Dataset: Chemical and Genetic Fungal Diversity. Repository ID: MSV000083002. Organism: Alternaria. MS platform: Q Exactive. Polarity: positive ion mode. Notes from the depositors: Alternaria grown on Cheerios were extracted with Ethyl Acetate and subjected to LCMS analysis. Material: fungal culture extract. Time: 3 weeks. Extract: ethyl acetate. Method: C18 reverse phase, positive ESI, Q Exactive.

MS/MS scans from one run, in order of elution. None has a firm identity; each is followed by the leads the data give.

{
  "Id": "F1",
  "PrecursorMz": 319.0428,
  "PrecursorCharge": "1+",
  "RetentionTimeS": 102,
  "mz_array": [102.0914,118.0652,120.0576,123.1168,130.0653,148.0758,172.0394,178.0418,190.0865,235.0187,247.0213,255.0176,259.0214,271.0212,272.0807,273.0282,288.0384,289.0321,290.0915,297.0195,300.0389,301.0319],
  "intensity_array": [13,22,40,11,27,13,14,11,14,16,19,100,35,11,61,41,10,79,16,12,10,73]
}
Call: Tentative composition C13H12NaO8+. This scan alone may not settle the call. Much of the strong signal is not assigned to this ion.

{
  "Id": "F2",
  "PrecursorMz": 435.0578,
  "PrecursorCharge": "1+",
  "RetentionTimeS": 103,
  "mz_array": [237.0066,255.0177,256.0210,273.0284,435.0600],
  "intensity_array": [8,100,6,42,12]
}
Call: No confident formula. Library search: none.

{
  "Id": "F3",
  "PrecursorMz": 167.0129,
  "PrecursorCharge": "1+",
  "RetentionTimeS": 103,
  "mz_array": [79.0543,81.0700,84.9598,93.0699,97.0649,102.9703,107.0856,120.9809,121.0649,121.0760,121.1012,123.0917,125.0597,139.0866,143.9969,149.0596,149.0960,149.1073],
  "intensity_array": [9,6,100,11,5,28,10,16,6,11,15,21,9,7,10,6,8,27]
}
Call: Reads as calcium adduct ion (CaC5H7N2O2+). This scan alone may not settle the call. (p = 0.87)

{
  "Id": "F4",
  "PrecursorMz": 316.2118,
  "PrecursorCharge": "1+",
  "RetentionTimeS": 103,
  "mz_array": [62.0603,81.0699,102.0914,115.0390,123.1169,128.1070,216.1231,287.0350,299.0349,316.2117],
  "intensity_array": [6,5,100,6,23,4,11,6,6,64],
  "ion": ["C2H8NO+","C6H9+","C5H12NO+","C5H7O3+","C9H15+","C7H14NO+","C10H18NO4+","","","C16H30NO5+ precursor"]
}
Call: Likely formula C16H29NO5 ([M+H]+, ion C16H30NO5+). (p = 0.89).
Candidates for C16H29NO5 [M+H]+, with the chance of each: COC(=O)CCC(=O)OCCN1C(C)(C)CC(O)CC1(C)C (11%); CC1(C)CC(OC(=O)CCCC(=O)O)CC(C)(C)N1CCO (in silico) (3%); COC(=O)CCC(=O)OC1CC(C)(C)N(CCO)C(C)(C)C1 (in silico) (3%); none of these (83%)

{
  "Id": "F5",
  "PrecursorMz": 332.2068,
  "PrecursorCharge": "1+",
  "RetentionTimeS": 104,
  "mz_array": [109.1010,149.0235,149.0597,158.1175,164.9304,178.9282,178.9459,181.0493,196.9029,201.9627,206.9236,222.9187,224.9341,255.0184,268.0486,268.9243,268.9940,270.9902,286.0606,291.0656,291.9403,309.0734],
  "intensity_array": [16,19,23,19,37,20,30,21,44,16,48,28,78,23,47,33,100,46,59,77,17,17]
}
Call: Tentative composition C16H30NO6+. This scan alone may not settle the call. Much of the strong signal is not assigned to this ion.

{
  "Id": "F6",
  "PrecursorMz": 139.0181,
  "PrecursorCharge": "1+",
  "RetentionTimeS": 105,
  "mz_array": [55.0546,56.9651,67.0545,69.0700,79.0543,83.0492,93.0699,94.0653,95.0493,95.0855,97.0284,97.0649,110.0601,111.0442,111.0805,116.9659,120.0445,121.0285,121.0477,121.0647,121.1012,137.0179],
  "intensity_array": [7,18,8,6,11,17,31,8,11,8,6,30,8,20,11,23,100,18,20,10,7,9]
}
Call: No confident formula. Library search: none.

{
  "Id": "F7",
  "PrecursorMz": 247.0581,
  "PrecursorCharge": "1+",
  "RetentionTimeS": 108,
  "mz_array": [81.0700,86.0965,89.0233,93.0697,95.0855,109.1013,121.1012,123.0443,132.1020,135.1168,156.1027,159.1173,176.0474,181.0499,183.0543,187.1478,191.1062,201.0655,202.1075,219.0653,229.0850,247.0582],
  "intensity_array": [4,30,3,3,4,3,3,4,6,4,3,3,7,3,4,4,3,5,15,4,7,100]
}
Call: Low-mass fragments fit 123.0443 C7H7O2+, 95.0855 C7H11+, 93.0697 C7H9+, 89.0233 C3H5O3+, 86.0965 C5H12N+, 81.0700 C6H9+. No confident formula. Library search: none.

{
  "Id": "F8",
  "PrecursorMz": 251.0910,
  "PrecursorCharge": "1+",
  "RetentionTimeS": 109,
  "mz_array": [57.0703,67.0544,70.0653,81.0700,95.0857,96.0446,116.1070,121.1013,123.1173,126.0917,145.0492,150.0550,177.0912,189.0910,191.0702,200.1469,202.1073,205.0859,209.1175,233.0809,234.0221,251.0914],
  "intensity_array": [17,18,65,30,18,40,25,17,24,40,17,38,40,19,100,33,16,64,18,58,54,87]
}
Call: Losses from the precursor: H2O to 233.0809, CH2O2 to 205.0859, C2H4O2 to 191.0702, C2H2O3 to 177.0912. Low-mass fragments fit 123.1173 C9H15+, 121.1013 C9H13+, 116.1070 C6H14NO+, 96.0446 C5H6NO+, 95.0857 C7H11+, 81.0700 C6H9+, 70.0653 C4H8N+, 67.0544 C5H7+, 57.0703 C4H9+. No confident formula. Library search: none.

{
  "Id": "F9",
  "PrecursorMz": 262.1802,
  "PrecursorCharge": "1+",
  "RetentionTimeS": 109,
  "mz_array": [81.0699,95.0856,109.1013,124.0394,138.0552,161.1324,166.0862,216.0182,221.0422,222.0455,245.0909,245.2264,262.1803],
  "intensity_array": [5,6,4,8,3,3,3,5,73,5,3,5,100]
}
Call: Tentative composition C16H24NO2+. This scan alone may not settle the call.

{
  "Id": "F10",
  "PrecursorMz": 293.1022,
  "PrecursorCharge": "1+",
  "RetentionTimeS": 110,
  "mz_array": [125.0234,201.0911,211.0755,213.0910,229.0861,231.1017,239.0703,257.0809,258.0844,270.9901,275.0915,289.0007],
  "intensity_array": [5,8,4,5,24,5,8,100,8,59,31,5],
  "ion": ["C6H5O3+","C13H13O2+ loss of C2H4O4","C14H11O2+ loss of CH6O4","C14H13O2+ loss of CH4O4","C14H13O3+ loss of CH2O2 + H2O","C14H15O3+ loss of CH2O3","C15H11O3+ loss of 3 H2O","C15H13O4+ loss of 2 H2O","","","C15H15O5+ loss of H2O",""]
}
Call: [M+H]+ of C15H16O6, probably Altenuene, COc1cc(O)c2c(c1)C1=CC(O)C(O)CC1(C)OC2=O. (p = 0.90).
Candidates for C15H16O6 [M+H]+, with the chance of each: Altenuene, COc1cc(O)c2c(c1)C1=CC(O)C(O)CC1(C)OC2=O (90%); none of these (10%)

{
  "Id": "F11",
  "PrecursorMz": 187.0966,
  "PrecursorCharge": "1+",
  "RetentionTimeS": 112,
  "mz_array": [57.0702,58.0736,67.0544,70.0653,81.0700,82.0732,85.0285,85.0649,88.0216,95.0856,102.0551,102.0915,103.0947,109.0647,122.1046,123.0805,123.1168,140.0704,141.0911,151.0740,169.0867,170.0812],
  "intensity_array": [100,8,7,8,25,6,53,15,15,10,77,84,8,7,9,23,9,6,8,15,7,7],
  "ion": ["C4H9+","","C5H7+","","C6H9+","","C4H5O2+","C5H9O+","","C7H11+ loss of C2H4O4","","","","C7H9O+ loss of C2H6O3","","C8H11O+ loss of CH2O2 + H2O","","","C8H13O2+ loss of CH2O2","","C9H13O3+ loss of H2O",""]
}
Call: Tentative composition C9H15O4+. (p = 0.61)

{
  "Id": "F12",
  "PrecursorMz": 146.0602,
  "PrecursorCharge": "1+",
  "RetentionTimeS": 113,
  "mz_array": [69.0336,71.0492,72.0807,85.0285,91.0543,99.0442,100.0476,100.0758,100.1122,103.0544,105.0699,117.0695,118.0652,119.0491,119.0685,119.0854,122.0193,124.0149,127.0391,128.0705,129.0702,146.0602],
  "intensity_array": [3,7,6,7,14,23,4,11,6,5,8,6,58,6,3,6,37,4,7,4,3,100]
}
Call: Tentative composition C9H8NO+.

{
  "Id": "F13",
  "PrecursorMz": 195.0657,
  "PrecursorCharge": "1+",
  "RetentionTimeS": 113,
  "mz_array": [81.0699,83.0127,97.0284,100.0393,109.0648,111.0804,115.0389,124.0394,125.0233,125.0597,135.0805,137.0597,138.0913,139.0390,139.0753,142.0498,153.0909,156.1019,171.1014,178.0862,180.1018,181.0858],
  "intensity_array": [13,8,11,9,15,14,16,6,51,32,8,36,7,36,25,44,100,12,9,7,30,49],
  "ion": ["C6H9+","C4H3O2+","C5H5O2+ loss of C5H6O2","","C7H9O+ loss of C3H2O3","C7H11O+ loss of C3O3","C5H7O3+ loss of C5H4O","","C6H5O3+ loss of C4H6O","C7H9O2+ loss of C3H2O2","","C8H9O2+ loss of C2H2O2","","C7H7O3+ loss of C3H4O","C8H11O2+ loss of C2O2","","","","","","",""]
}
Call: Likely formula C10H10O4 ([M+H]+, ion C10H11O4+). (p = 0.80)

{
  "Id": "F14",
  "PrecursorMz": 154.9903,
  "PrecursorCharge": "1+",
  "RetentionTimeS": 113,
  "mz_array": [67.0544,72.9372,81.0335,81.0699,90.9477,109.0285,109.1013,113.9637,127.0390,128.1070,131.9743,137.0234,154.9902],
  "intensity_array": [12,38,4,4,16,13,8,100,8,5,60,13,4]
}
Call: Likely inorganic or metal-containing ion. (p = 0.80)

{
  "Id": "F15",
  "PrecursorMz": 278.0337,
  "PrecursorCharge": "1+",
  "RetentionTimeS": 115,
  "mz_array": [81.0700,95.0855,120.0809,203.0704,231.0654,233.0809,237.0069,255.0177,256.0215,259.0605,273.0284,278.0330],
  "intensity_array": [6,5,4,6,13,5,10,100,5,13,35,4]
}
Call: Low-mass fragments fit 95.0855 C7H11+, 81.0700 C6H9+. No confident formula. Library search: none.
